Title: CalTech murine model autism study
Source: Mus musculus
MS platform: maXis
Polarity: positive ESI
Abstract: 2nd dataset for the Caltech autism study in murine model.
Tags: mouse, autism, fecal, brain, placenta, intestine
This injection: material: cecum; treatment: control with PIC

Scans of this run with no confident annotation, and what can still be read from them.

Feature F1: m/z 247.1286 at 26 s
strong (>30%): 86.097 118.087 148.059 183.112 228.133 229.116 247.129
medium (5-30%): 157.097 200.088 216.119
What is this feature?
Mass differences fit CH2O2 + H2O to 183.112, C5H7NO3 to 118.087. Tentative composition C10H19N2O5+. This scan alone may not settle the call.

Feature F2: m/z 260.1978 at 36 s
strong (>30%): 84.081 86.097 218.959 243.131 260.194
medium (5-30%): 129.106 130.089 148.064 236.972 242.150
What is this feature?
Small ions: 86.097 C5H12N+, 84.081 C5H10N+. No confident formula. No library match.

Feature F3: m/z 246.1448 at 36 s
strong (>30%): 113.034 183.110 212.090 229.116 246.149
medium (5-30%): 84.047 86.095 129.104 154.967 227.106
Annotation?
Small ions: 113.034 C4H5N2O2+. No confident formula. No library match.
